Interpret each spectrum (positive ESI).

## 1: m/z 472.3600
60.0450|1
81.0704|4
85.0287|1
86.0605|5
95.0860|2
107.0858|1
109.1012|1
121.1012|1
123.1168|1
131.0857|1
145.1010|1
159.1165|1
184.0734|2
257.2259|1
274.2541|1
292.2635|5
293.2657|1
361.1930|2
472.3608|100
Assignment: Fragments with one fitting formula: 145.1010 C11H13+, 131.0857 C10H11+, 123.1168 C9H15+, 121.1012 C9H13+, 109.1012 C8H13+, 107.0858 C8H11+, 95.0860 C7H11+, 86.0605 C4H8NO+, 85.0287 C4H5O2+, 81.0704 C6H9+, 60.0450 C2H6NO+. Formula: undetermined. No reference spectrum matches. tR 742 s. CE 30.

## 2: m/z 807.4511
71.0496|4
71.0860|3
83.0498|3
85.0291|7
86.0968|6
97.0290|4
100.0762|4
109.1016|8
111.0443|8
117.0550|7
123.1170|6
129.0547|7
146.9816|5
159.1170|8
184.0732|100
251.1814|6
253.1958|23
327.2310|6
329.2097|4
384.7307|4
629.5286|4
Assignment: Fragments with one fitting formula: 159.1170 C12H15+, 129.0547 C6H9O3+, 123.1170 C9H15+, 117.0550 C5H9O3+, 111.0443 C6H7O2+, 109.1016 C8H13+, 86.0968 C5H12N+, 85.0291 C4H5O2+. Formula: undetermined. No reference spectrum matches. tR 742 s. CE 30.

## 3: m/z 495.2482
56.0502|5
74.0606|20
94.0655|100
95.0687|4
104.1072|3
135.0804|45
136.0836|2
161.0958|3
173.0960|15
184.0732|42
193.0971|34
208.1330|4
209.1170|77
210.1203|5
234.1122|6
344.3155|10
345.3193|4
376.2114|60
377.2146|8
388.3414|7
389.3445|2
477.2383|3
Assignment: Fragments with one fitting formula: 135.0804 C9H11O+, 94.0655 C6H8N+, 74.0606 C3H8NO+. Formula: undetermined. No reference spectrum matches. tR 743 s. CE 30.

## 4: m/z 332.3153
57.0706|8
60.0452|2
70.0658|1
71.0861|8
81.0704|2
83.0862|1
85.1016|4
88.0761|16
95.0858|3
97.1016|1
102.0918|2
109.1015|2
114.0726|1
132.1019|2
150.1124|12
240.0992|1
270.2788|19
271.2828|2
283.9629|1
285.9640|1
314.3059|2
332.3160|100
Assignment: C19H42NO3+; most likely C19H41NO3 as [M+H]+. No structure assigned. Confidence 0.87. tR 744 s. CE 30.
Fragment ions: 57.0706 C4H9+ | 60.0452 C2H6NO+ | 71.0861 C5H11+ | 81.0704 C6H9+ | 83.0862 C6H11+ | 85.1016 C6H13+ | 88.0761 C4H10NO+ | 95.0858 C7H11+ | 102.0918 C5H12NO+ | 109.1015 C8H13+ | 132.1019 C6H14NO2+ | 150.1124 C6H16NO3+ | 270.2788 C17H36NO+ (C2H6O2 lost) | 314.3059 C19H40NO2+ (H2O lost) | 332.3160 C19H42NO3+ (precursor)
Candidates for C19H41NO3 [M+H]+, with the chance of each: CCCCCCCCCCCCCN(CCO)CCOCCO (in silico), p=0.18 | other, p=0.82

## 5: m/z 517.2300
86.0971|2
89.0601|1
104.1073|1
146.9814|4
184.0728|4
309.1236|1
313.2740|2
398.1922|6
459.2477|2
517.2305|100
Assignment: Fragments with one fitting formula: 104.1073 C5H14NO+, 89.0601 C4H9O2+, 86.0971 C5H12N+. Formula: undetermined. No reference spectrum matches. tR 744 s. CE 30.

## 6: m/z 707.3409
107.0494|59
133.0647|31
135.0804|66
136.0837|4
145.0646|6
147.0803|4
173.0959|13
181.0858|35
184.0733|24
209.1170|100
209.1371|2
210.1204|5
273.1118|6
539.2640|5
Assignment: Fragments with one fitting formula: 135.0804 C9H11O+, 133.0647 C9H9O+, 107.0494 C7H7O+. Formula: undetermined. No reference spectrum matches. tR 744 s. CE 30.

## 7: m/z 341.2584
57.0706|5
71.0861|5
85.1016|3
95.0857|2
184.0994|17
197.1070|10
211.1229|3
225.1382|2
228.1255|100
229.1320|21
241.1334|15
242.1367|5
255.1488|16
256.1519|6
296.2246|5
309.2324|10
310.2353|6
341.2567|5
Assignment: C22H33N2O+; most likely C22H32N2O as [M+H]+. No structure assigned. Confidence 0.85. tR 745 s. CE 30.
Fragment ions: 57.0706 C4H9+ | 71.0861 C5H11+ | 184.0994 C12H12N2+• | 197.1070 C13H13N2+ | 228.1255 C14H16N2O+• | 241.1334 C15H17N2O+ | 255.1488 C16H19N2O+ (C6H14 lost) | 309.2324 C21H29N2+ (CH4O lost) | 341.2567 C22H33N2O+ (precursor)

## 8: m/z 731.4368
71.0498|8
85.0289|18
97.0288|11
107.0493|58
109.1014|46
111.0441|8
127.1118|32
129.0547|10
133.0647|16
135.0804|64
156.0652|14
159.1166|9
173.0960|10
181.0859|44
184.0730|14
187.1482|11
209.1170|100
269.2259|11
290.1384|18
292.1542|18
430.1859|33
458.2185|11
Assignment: Tentative composition C41H63O11+. A better scan would help confirm this. Confidence 0.76. tR 745 s. CE 30.
Fragment ions: 71.0498 C4H7O+ | 85.0289 C4H5O2+ | 97.0288 C5H5O2+ | 107.0493 C7H7O+ | 109.1014 C8H13+ | 111.0441 C6H7O2+ | 127.1118 C8H15O+ | 129.0547 C6H9O3+ | 133.0647 C9H9O+ | 135.0804 C9H11O+ | 159.1166 C12H15+ | 173.0960 C12H13O+ | 181.0859 C10H13O3+ | 184.0730 C9H12O4+• | 187.1482 C14H19+ | 209.1170 C12H17O3+

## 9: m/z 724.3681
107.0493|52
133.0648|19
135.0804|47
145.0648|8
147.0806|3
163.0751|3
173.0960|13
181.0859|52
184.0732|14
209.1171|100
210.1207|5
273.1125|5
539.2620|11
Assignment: Fragments with one fitting formula: 173.0960 C12H13O+, 145.0648 C10H9O+, 135.0804 C9H11O+, 107.0493 C7H7O+. Formula: undetermined. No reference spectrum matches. tR 745 s. CE 30.

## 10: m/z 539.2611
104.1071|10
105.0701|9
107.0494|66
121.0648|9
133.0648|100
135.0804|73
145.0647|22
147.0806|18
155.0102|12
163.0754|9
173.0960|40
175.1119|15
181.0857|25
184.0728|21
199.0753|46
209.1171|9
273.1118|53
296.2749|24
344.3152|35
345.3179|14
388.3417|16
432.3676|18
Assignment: Fragments with one fitting formula: 145.0647 C10H9O+, 135.0804 C9H11O+, 121.0648 C8H9O+, 107.0494 C7H7O+, 105.0701 C8H9+, 104.1071 C5H14NO+. Formula: undetermined. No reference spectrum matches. tR 746 s. CE 30.

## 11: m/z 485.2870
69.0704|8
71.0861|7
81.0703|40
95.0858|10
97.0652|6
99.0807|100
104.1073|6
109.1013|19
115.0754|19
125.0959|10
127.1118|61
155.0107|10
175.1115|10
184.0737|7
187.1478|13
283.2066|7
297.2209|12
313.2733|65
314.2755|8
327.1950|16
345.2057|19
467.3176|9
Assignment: A weak lead: LPG 16:0, C22H45O9P, [M+H]+. Confidence 0.58. The spectrum may be mixed. tR 746 s. CE 30.
Fragment ions: 69.0704 C5H9+ | 71.0861 C5H11+ | 81.0703 C6H9+ | 95.0858 C7H11+ | 97.0652 C6H9O+ | 99.0807 C6H11O+ | 109.1013 C8H13+ | 115.0754 C6H11O2+ | 125.0959 C8H13O+ | 127.1118 C8H15O+ | 155.0107 C3H8O5P+ | 175.1115 C12H15O+ | 187.1478 C14H19+

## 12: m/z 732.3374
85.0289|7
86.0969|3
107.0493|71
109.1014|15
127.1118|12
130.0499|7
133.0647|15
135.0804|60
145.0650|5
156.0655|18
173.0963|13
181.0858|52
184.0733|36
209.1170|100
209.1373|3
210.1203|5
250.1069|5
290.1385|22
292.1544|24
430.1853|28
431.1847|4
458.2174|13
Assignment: Ranked ion formulas (unconfirmed): C42H54NO6S2+ (score 0.61, explains 97%); C41H50NO11+ (score 0.38, explains 93%). If right, neutral C42H53NO6S2, [M+H]+. Assuming C42H54NO6S2+: assigned ions: 430.1853 C27H28NO2S+, 292.1544 C16H22NO4+, 290.1385 C16H20NO4+, 209.1170 C12H17O3+, 181.0858 C10H13O3+, 173.0963 C12H13O+, 156.0655 C7H10NO3+, 145.0650 C10H9O+, 135.0804 C9H11O+, 133.0647 C9H9O+, 130.0499 C5H8NO3+, 127.1118 C8H15O+, 109.1014 C8H13+, 107.0493 C7H7O+, 85.0289 C4H5O2+. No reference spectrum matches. tR 747 s. CE 30.

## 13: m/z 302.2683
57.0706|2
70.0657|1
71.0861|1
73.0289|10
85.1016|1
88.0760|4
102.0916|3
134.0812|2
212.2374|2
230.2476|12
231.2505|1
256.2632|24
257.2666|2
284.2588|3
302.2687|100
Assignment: C17H36NO3+; most likely C17H35NO3 as [M+H]+. No structure assigned. Confidence 0.74. tR 749 s. CE 30.
Fragment ions: 57.0706 C4H9+ | 71.0861 C5H11+ | 73.0289 C3H5O2+ | 88.0760 C4H10NO+ | 102.0916 C5H12NO+ | 134.0812 C5H12NO3+ | 212.2374 C14H30N+ (C3H6O3 lost) | 230.2476 C14H32NO+ (C3H4O2 lost) | 256.2632 C16H34NO+ (CH2O2 lost) | 284.2588 C17H34NO2+ (H2O lost) | 302.2687 C17H36NO3+ (precursor)

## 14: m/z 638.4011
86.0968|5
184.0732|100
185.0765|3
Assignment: A weak lead: PC 23:1;O2, C31H60NO10P, [M+H]+. Confidence 0.63. tR 750 s. CE 30.
Fragment ions: 86.0968 C5H12N+ | 184.0732 C5H15NO4P+

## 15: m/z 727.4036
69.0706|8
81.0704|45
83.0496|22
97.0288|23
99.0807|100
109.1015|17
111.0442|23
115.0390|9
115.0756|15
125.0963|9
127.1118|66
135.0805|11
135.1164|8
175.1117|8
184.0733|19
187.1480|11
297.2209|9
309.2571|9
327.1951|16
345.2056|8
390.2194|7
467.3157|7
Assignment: Ranked ion formulas (unconfirmed): C41H59O11+ (score 0.76, explains 90%). If right, neutral C41H58O11, [M+H]+. Assuming C41H59O11+: main product ions: 467.3157 C30H43O4+, 345.2056 C21H29O4+, 327.1951 C21H27O3+, 187.1480 C14H19+, 175.1117 C12H15O+, 135.1164 C10H15+, 135.0805 C9H11O+, 127.1118 C8H15O+, 125.0963 C8H13O+, 115.0756 C6H11O2+, 115.0390 C5H7O3+, 111.0442 C6H7O2+, 109.1015 C8H13+, 99.0807 C6H11O+, 97.0288 C5H5O2+, 83.0496 C5H7O+, 81.0704 C6H9+, 69.0706 C5H9+. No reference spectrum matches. tR 750 s. CE 30.

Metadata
Organism: Mus musculus
Instrument: Thermo Q Exactive Orbitrap
Time: day 21 after surgery
Treatment: unilateral ischemia-reperfusion (UIR)
Strain: C57BL/6
Method: positive mode
Material: kidney
Run details: surgery: UIR
Dataset: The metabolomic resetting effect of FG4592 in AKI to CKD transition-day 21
